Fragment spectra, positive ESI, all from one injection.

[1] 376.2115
strong (>30%): 209.1168 [C12H17O3+ from *C(C)(C)c1ccc(OCC(O)CO)cc1] 135.0802 [C9H11O+] 376.2115 [precursor]
medium (5-30%): 173.0958 [C12H13O+] 74.0598 [C3H8NO+] 161.0961 [C11H13O+]
weak (<5%): 270.2198 59.0636 311.7286 56.0490 239.7960 53.0141 80.0878 196.9098 162.9398 208.1338 80.0181 71.8986
Interpretation: [M+H]+ of C21H29NO5, probably CC(C)(c1ccc(OCC(O)CN)cc1)c1ccc(OCC(O)CO)cc1. Likely class: Benzene and substituted derivatives. (p = 0.82). RT 7.6 min.
Structure candidates for C21H29NO5 [M+H]+, most likely first: CC(C)(c1ccc(OCC(O)CN)cc1)c1ccc(OCC(O)CO)cc1, p=0.82; none of these, p=0.18

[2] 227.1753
strong (>30%): 227.1753 [precursor] 100.1120 [C6H14N+] 209.1652 [C12H21N2O+ (H2O lost)]
medium (5-30%): 199.1117 171.0793 197.8267 96.0808 [C6H10N+]
weak (<5%): 114.0912 [C6H12NO+] 209.0978 208.9919 125.8724 157.1018 77.9919 185.0947 208.8181 181.1192
Interpretation: Ion C12H23N2O2+, likely [M+H]+ of C12H22N2O2; structure open. This scan alone may not settle the call. (p = 0.78). RT 7.9 min.

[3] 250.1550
strong (>30%): 250.1560 [precursor] 205.0968 [C11H13N2O2+ (C2H7N lost)]
medium (5-30%): 160.0396 204.1013 [C12H14NO2+ (CH6N2 lost)] 190.0855 [C11H12NO2+ (C2H8N2 lost)] 71.0337
weak (<5%): 122.0602 [C7H8NO+] 221.0945 221.0713 149.1963 207.1094
Interpretation: Best ion formula, uncertain: C13H20N3O2+. (p = 0.64). RT 8.0 min.

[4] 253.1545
strong (>30%): 208.0963 [C11H14NO3+ (C2H7N lost)]
medium (5-30%): 154.0858 [C8H12NO2+ (C5H9NO lost)] 180.1017 [C10H14NO2+ (C3H7NO lost)] 72.0444 [C3H6NO+] 193.0861 [C11H13O3+ (C2H8N2 lost)] 235.1335
weak (<5%): 176.8686 169.2013 75.0472 180.0328 113.9437 217.1231 172.1984 154.8531 119.9144 229.7630 77.8940 225.0694 78.9514 121.1020 73.9819
Interpretation: Best ion formula, uncertain: C13H21N2O3+. Another ion of the same compound would help confirm this. (p = 0.59). RT 8.0 min.

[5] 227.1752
strong (>30%): 227.1752 [precursor] 100.1118 [C6H14N+] 209.1647 [C12H21N2O+ (H2O lost)]
medium (5-30%): 114.0908 [C6H12NO+] 167.0700 126.0551 [C6H8NO2+]
weak (<5%): 199.1101 167.1900 204.2147 169.0877 139.8448 83.0853 114.8571 132.0100 92.0815
Interpretation: Ion C12H23N2O2+, likely [M+H]+ of C12H22N2O2; structure open. (p = 0.81). RT 9.0 min.
Structure candidates for C12H22N2O2 [M+H]+, most likely first: 1,8-diazacyclotetradecane-2,7-dione, O=C1CCCCC(=O)NCCCCCCN1, p=0.37; none of these, p=0.63

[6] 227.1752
strong (>30%): 100.1118 [C6H14N+] 227.1753 [precursor] 209.1645 [C12H21N2O+ (H2O lost)]
medium (5-30%): 114.0912 [C6H12NO+] 96.0813 [C6H10N+]
weak (<5%): 184.9773 192.9715 155.0862 67.9233 171.0794 61.9040 98.0340 113.9643 213.9869 184.7931 184.9914 61.9378
Interpretation: Best ion formula, uncertain: C12H23N2O2+. The call may need more than this one scan. (p = 0.83). RT 9.7 min.
Structure candidates for C12H22N2O2 [M+H]+, most likely first: 1,8-diazacyclotetradeca-7,14-diene-7,14-diol, OC1=NCCCCCC(O)=NCCCCC1, p=0.30; 1,8-diazacyclotetradecane-2,7-dione, O=C1CCCCC(=O)NCCCCCCN1, p=0.08; 6-(3,4,5,6-tetrahydro-2H-azepin-7-ylamino)hexanoic acid, O=C(O)CCCCCNC1=NCCCCC1, p=0.04; none of these, p=0.58

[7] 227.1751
strong (>30%): 100.1118 [C6H14N+] 227.1753 [precursor] 209.1645 [C12H21N2O+ (H2O lost)]
medium (5-30%): 114.0906 [C6H12NO+] 209.0585
weak (<5%): 126.0541 [C6H8NO2+] 222.9796 96.0802 181.0650 185.0947 83.0853 134.9417 172.8740 116.0678 66.8942 178.0812 79.9484 94.9480 141.8967 108.0929 61.9214
Interpretation: Ion C12H23N2O2+, likely [M+H]+ of C12H22N2O2; structure open. (p = 0.80). RT 10.8 min.
Structure candidates for C12H22N2O2 [M+H]+, most likely first: 1,8-diazacyclotetradecane-2,7-dione, O=C1CCCCC(=O)NCCCCCCN1, p=0.36; none of these, p=0.64

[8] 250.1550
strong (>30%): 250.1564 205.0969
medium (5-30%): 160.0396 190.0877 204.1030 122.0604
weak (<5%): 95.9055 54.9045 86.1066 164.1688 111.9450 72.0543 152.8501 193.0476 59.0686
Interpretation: Neutral losses: C2H7N to 205.0969. Fragments with one fitting formula: 122.0604 C7H8NO+. Formula: undetermined. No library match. RT 11.1 min.

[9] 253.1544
strong (>30%): 208.0966 [C11H14NO3+ (C2H7N lost)] 180.1020 [C10H14NO2+ (C3H7NO lost)]
medium (5-30%): 154.0859 [C8H12NO2+ (C5H9NO lost)] 72.0441 [C3H6NO+] 253.1584 238.1009 235.1332 244.8115 202.0437
weak (<5%): 138.9557 50.0151 151.0435 235.1145 134.9388
Interpretation: Ion C13H21N2O3+, likely [M+H]+ of C13H20N2O3; structure open. (p = 0.74). RT 11.1 min.
Structure candidates for C13H20N2O3 [M+H]+, most likely first: COc1ccc(OC(=O)N(C)C)c(CN(C)C)c1, p=0.06; COc1ccc(CN(C)C)c(OC(=O)N(C)C)c1, p=0.04; none of these, p=0.90

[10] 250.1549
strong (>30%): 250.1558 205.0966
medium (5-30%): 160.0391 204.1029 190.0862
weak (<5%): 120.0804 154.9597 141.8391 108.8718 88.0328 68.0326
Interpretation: Neutral losses: C2H7N to 205.0966. Candidate ion formulas, none certain: C13H20N3O2+, score 0.34. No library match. RT 12.0 min.

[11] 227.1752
strong (>30%): 227.1751 [precursor] 100.1118 [C6H14N+] 209.1645 [C12H21N2O+ (H2O lost)]
medium (5-30%): 199.1106 96.0804 [C6H10N+] 114.0909 [C6H12NO+]
weak (<5%): 86.0961 83.0848 144.0076 63.0391 100.9022 215.8074 110.8652 69.8832 164.9483 64.9574 90.0438 54.9185
Interpretation: Ion C12H23N2O2+, likely [M+H]+ of C12H22N2O2; structure open. (p = 0.81). RT 12.3 min.
Structure candidates for C12H22N2O2 [M+H]+, most likely first: 1,8-diazacyclotetradecane-2,7-dione, O=C1CCCCC(=O)NCCCCCCN1, p=0.37; none of these, p=0.63

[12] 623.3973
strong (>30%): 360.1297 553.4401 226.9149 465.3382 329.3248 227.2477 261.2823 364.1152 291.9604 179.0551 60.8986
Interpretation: Best ion formula, uncertain: C29H60NaO12+. Another ion of the same compound would help confirm this. RT 12.4 min.

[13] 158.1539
strong (>30%): 158.1538 [precursor]
medium (5-30%): 102.0911 [C5H12NO+ (C4H8 lost)] 125.0023
weak (<5%): 97.0073 53.0585 143.0840 61.0886
Interpretation: Ion C9H20NO+, likely [M+H]+ of C9H19NO; structure open. (p = 0.80). RT 12.4 min.

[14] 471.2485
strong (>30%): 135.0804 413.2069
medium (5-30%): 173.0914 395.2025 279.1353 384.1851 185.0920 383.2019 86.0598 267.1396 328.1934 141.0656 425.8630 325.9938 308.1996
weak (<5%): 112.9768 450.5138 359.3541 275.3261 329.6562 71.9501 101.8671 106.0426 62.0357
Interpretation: Fragments with one fitting formula: 173.0914 C7H13N2O3+, 141.0656 C6H9N2O2+, 135.0804 C9H11O+, 86.0598 C4H8NO+. Formula: undetermined. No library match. RT 12.6 min.

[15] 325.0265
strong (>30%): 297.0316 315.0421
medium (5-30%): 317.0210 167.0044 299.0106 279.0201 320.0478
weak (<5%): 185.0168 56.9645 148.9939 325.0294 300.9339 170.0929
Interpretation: Neutral losses: CO to 297.0316, CH2O2 to 279.0201. Formula: undetermined. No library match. RT 12.9 min.

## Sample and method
MS platform: Q Exactive
Study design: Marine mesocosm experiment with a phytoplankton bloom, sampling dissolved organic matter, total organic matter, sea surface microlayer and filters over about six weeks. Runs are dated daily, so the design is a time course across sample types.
Run type: blank
Study: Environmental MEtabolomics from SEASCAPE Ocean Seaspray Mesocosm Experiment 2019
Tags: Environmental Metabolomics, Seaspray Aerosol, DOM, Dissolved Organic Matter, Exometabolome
